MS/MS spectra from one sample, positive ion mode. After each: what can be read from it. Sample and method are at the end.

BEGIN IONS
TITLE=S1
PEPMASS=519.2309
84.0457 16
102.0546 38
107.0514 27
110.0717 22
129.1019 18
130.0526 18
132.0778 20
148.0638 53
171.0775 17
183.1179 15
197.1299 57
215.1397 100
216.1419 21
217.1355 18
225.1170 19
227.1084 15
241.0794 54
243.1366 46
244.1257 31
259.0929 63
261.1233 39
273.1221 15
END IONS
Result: Low-mass fragments fit 102.0546 C4H8NO2+, 84.0457 C4H6NO+. Commonly read as 84.0457 (glutamate or glutamine fragment), though other structures fit. Elutes at 2.2 min.

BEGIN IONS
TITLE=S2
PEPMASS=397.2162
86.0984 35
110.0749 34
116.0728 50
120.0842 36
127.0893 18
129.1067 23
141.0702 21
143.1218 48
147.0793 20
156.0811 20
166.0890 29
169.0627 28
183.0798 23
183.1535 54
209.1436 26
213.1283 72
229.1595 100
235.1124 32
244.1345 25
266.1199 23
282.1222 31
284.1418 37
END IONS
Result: Low-mass fragments fit 86.0984 C5H12N+. Commonly read as 86.0984 (leucine or isoleucine immonium), though other structures fit. Elutes at 3.0 min.

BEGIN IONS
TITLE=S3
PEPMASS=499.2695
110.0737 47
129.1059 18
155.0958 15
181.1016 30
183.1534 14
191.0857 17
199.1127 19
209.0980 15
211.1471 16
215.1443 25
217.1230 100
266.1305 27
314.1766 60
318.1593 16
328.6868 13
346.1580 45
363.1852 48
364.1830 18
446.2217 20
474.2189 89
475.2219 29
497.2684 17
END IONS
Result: Unassigned. Elutes at 3.0 min.

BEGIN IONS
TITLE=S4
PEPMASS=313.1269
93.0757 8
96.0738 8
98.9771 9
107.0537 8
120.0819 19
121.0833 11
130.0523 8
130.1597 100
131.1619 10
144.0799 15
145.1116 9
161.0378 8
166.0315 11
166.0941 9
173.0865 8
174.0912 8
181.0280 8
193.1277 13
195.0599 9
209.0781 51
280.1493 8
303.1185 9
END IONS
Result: No annotation. Elutes at 3.8 min.

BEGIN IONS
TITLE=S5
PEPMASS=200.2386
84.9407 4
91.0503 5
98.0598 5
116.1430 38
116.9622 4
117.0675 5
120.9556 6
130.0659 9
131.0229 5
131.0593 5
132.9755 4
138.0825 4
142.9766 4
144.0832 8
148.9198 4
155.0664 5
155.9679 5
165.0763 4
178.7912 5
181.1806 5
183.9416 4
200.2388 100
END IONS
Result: Ion formula probably C13H30N+. This scan alone may not settle the call. Elutes at 3.9 min.

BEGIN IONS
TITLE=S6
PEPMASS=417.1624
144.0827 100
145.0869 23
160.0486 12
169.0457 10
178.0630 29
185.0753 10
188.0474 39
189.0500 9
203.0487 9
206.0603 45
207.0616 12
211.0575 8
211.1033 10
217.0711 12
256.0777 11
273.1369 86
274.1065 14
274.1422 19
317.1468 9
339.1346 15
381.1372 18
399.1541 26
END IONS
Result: Ranked ion formulas (unconfirmed): C22H23F2N2O4+ (score 0.77, explains 100%). Top candidate: [M+H]+ of C22H22F2N2O4. Assuming C22H23F2N2O4+: assigned ions: 399.1541 C22H21F2N2O3+, 211.1033 C11H13F2N2+. Neutral losses: H2O to 399.1541. Elutes at 4.1 min.

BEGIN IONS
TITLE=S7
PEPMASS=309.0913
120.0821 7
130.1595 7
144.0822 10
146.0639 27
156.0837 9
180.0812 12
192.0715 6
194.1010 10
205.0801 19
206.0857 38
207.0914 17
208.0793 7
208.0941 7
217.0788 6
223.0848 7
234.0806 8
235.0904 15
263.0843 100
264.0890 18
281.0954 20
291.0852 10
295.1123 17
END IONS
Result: Ranked ion formulas (unconfirmed): C14H17N2O4S+ (score 0.71, explains 82%). Top candidate: [M+H]+ of C14H16N2O4S. Assuming C14H17N2O4S+: fragment formulas: 281.0954 C13H17N2O3S+, 263.0843 C13H15N2O2S+, 235.0904 C12H15N2OS+, 223.0848 C14H11N2O+, 217.0788 C12H13N2S+, 208.0793 C11H14NOS+, 205.0801 C11H13N2S+, 194.1010 C11H16NS+, 180.0812 C13H10N+, 156.0837 C8H14NS+, 146.0639 C6H12NOS+, 144.0822 C10H10N+, 120.0821 C8H10N+. Neutral losses: CO to 281.0954, CH2O2 to 263.0843, C2H2O3 to 235.0904. Elutes at 4.2 min.

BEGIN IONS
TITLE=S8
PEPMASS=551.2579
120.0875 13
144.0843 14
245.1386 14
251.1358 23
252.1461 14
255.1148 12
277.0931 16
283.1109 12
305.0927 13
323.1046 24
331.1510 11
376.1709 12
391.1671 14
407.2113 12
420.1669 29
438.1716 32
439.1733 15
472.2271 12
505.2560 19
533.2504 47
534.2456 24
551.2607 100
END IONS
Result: Ranked ion formulas (unconfirmed): C31H39N2O5S+ (score 0.23, explains 94%). Neutral losses: H2O to 533.2504, CH2O2 to 505.2560. Elutes at 4.5 min.

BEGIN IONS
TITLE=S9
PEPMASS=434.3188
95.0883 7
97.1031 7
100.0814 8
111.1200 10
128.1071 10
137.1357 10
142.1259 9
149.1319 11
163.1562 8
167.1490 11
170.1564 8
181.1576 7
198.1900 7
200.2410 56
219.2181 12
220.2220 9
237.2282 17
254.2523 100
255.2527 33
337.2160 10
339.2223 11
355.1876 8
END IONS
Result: Neutral losses: C6H12O6 to 254.2523. Low-mass fragments fit 163.1562 C6H19N4O+, 97.1031 C7H13+. Elutes at 5.0 min.

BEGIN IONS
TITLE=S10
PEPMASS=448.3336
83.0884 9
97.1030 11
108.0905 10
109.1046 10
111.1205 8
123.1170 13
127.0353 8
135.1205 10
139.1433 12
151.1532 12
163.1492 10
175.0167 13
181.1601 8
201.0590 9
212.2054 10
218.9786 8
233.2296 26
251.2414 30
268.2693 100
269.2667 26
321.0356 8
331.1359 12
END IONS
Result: Neutral losses: C6H12O6 to 268.2693. Low-mass fragments fit 163.1492 C12H19+, 97.1030 C7H13+. Elutes at 5.2 min.

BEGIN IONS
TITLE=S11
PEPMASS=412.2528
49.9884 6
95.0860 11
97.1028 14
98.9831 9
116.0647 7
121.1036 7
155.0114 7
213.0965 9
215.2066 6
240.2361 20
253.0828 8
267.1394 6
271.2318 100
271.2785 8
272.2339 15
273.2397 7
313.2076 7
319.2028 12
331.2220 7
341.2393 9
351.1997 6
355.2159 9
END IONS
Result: Neutral losses: C2H8NO4P to 271.2318. Low-mass fragments fit 97.1028 C7H13+. Elutes at 5.6 min.

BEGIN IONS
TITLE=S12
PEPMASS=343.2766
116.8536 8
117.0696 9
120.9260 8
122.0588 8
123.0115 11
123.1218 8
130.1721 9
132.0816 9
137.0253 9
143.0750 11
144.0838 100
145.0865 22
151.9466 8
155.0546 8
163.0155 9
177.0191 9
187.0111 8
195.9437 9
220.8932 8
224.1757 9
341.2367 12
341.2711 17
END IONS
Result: C22H35N2O+; most likely C22H34N2O as [M+H]+. No structure assigned. Some main peaks are unassigned, so the spectrum may be mixed. Elutes at 7.6 min.

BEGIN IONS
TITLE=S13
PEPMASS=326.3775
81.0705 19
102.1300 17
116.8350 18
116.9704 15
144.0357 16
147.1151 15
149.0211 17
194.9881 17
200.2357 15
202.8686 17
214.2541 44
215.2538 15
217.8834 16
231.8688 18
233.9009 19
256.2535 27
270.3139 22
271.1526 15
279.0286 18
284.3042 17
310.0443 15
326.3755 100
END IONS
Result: Ion formula probably C22H48N+. Some main peaks are unassigned, so the spectrum may be mixed. Elutes at 9.7 min.

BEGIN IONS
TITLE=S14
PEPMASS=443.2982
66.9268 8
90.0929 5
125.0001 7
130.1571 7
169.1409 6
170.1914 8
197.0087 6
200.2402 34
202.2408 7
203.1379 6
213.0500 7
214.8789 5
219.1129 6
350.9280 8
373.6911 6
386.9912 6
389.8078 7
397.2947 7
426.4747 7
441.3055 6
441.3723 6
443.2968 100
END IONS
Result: Neutral losses: CH2O2 to 397.2947. Low-mass fragments fit 170.1914 C11H24N+, 90.0929 C4H12NO+. Elutes at 10.2 min.

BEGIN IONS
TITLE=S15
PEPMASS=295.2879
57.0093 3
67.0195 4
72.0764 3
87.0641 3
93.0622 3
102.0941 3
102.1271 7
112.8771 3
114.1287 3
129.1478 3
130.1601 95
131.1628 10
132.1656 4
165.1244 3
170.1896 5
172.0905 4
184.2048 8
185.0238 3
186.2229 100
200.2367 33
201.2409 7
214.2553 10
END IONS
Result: Ranked ion formulas (unconfirmed): C17H35N4+ (score 0.09, explains 64%). Low-mass fragments fit 130.1601 C8H20N+, 102.1271 C6H16N+. Elutes at 10.4 min.

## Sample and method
Source given for the study: environmental samples
Mass spectrometer: maXis
Study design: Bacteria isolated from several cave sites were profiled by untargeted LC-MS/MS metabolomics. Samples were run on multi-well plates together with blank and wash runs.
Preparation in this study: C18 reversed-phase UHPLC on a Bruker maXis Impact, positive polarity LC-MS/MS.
Material: bacterial isolate
Setting: cave
Data set: Cave Bacteria Metabolic Profiling
